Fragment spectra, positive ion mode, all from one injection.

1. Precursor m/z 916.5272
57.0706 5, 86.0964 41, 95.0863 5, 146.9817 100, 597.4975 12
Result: Not annotated. RT 6.3 min.

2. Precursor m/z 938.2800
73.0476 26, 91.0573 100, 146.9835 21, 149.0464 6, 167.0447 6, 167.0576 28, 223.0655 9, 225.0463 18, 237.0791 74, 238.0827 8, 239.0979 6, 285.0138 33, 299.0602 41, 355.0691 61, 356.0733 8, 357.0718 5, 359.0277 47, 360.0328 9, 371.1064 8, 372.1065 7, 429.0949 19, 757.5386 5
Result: Reads as siloxane background ion. RT 6.3 min.

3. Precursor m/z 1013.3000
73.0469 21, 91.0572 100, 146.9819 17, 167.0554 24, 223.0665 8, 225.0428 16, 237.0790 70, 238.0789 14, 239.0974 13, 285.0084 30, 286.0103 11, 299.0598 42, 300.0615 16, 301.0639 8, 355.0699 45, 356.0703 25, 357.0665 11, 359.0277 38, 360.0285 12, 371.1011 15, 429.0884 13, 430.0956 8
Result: Reads as siloxane background ion. RT 6.3 min.

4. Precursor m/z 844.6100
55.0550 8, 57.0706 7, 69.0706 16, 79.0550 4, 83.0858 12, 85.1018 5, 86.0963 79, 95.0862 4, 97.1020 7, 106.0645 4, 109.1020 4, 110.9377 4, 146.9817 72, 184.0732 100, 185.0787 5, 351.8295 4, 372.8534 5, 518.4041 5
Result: No annotation. RT 6.3 min.

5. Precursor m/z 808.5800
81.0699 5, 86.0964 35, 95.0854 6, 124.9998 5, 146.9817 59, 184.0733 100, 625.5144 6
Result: Tentative composition C44H84NNaO8P+. RT 6.3 min.
Fragment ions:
  81.0699 = C6H9+
  86.0964 = C5H12N+
  95.0854 = C7H11+
  146.9817 = C2H5NaO4P+

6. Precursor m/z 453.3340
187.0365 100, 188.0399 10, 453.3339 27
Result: C28H46NaO3+; most likely C28H46O3 as [M+Na]+. No structure assigned. This ion alone may not settle the call. RT 6.3 min.
Fragment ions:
  187.0365 = C9H8NaO3+
  453.3339 = C28H46NaO3+ precursor

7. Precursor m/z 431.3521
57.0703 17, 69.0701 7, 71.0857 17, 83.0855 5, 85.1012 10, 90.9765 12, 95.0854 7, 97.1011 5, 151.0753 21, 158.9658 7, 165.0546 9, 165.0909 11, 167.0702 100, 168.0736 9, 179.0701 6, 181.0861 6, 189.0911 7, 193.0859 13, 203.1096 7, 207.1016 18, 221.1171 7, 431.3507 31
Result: C28H47O3+; most likely C28H46O3 as [M+H]+. No structure assigned. RT 6.3 min.
Fragment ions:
  57.0703 = C4H9+
  69.0701 = C5H9+
  71.0857 = C5H11+
  83.0855 = C6H11+
  85.1012 = C6H13+
  95.0854 = C7H11+
  97.1011 = C7H13+
  151.0753 = C9H11O2+
  165.0546 = C9H9O3+
  165.0909 = C10H13O2+
  167.0702 = C9H11O3+
  179.0701 = C10H11O3+
  181.0861 = C10H13O3+
  189.0911 = C12H13O2+
  193.0859 = C11H13O3+
  207.1016 = C12H15O3+
  221.1171 = C13H17O3+
  431.3507 = C28H47O3+ precursor
Chance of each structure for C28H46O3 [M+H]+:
  CC(=CCC1=C(O)C(C)=C(C)C(=O)C1=O)CCCC(C)CCCC(C)CCCC(C)C 0.25
  CC1=C(C)C2=C(CCC(C)(CCCC(C)CCCC(C)CCCC(C)C)O2)C(=O)C1=O 0.19
  2-hexadecyl-2,7,8-trimethyl-3,4-dihydrochromene-5,6-dione, CCCCCCCCCCCCCCCCC1(C)CCC2=C(O1)C(C)=C(C)C(=O)C2=O 0.03
  other 0.53

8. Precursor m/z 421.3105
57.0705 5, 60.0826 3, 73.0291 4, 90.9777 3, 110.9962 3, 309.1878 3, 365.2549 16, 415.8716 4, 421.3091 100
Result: Unknown. RT 6.3 min.

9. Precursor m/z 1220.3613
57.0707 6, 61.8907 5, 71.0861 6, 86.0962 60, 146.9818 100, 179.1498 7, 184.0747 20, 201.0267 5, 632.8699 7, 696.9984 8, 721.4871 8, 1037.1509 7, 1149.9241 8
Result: Reads as siloxane background ion. This scan alone may not settle the call. RT 6.3 min.

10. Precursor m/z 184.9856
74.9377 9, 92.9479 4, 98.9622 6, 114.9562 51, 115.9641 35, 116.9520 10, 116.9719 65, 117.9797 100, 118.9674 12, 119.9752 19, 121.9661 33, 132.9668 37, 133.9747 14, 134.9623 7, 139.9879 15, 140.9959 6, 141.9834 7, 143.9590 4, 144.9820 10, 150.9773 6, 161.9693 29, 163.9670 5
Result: Reads as inorganic or metal-containing ion. RT 6.3 min.

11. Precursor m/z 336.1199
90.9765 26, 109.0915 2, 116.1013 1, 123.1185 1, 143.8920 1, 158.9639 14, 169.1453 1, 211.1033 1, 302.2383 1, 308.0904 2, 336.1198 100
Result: Ion formula C18H19NNaO4+; adduct and structure open. This ion alone may not settle the call. RT 6.4 min.

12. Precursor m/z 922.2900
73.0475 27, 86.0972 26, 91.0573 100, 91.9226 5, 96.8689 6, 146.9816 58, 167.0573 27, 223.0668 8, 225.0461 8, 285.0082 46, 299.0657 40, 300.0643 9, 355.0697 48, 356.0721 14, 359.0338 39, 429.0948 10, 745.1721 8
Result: Reads as siloxane background ion. RT 6.4 min.

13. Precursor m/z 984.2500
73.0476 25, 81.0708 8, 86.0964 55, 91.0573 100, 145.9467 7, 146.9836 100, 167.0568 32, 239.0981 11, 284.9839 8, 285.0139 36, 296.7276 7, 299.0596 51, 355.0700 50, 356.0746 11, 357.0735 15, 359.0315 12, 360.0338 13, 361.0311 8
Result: Reads as siloxane background ion. This scan alone may not settle the call. RT 6.4 min.

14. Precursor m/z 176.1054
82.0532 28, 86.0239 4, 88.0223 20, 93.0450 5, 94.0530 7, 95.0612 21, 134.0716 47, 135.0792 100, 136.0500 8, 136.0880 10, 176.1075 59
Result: Tentative composition C11H14NO+. This scan alone may not settle the call. RT 6.4 min.

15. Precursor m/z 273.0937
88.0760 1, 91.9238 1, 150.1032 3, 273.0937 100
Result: Tentative composition C10H18NaO7+. This ion alone may not settle the call. RT 6.4 min.

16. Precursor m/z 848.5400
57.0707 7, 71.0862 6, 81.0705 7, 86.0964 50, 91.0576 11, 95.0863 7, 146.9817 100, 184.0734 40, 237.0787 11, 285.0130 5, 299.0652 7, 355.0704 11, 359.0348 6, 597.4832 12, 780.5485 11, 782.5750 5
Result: Tentative composition C45H80NNaO10P+. This ion alone may not settle the call. RT 6.4 min.
Fragment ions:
  57.0707 = C4H9+
  71.0862 = C5H11+
  81.0705 = C6H9+
  86.0964 = C5H12N+
  95.0863 = C7H11+
  146.9817 = C2H5NaO4P+
  237.0787 = C15H11NO2+•
  285.0130 = C9H11NaO7P+
  299.0652 = C11H17NaO6P+

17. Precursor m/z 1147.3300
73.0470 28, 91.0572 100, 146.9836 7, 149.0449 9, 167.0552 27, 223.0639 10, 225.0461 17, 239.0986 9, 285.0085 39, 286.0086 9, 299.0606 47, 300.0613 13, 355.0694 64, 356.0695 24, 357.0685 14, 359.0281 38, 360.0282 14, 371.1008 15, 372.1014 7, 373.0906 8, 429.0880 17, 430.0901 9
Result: Reads as siloxane background ion. RT 6.5 min.

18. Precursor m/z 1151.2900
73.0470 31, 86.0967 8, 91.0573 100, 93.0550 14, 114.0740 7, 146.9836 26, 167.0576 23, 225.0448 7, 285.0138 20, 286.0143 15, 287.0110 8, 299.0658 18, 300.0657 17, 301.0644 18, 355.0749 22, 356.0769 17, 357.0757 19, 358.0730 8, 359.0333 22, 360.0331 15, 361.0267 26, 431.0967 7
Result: Unassigned. RT 6.5 min.

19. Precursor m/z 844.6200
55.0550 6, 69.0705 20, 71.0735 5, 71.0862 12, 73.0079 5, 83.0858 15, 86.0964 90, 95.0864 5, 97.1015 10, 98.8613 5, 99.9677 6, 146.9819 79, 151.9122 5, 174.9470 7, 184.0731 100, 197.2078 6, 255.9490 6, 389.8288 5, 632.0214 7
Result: Tentative composition C48H88NNaO7P+. This ion alone may not settle the call. RT 6.5 min.
Fragment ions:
  55.0550 = C4H7+
  69.0705 = C5H9+
  71.0862 = C5H11+
  83.0858 = C6H11+
  86.0964 = C5H12N+
  95.0864 = C7H11+
  97.1015 = C7H13+
  146.9819 = C2H5NaO4P+

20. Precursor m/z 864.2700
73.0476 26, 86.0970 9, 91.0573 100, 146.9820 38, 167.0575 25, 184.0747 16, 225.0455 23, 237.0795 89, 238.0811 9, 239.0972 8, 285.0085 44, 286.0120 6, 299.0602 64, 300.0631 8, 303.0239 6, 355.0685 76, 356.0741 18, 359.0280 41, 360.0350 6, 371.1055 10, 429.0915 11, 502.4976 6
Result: Reads as siloxane background ion. RT 6.5 min.

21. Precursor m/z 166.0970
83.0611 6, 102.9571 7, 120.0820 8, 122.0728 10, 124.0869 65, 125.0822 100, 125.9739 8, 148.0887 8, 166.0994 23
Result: Ion formula C8H12N3O+; adduct and structure open. This scan alone may not settle the call. RT 6.5 min.

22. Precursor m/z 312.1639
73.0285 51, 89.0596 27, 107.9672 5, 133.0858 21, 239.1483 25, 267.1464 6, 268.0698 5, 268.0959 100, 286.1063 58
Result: Ion formula C12H26NO8+; adduct and structure open. This scan alone may not settle the call. Much of the strong signal is not assigned to this ion. RT 6.5 min.

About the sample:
Mass spectrometer: Q Exactive
Preparation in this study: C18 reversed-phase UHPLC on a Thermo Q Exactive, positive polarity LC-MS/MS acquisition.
Method: C18 RP-UHPLC, positive mode, Q Exactive
Run type: standard
Data set: ONR HumanStudy
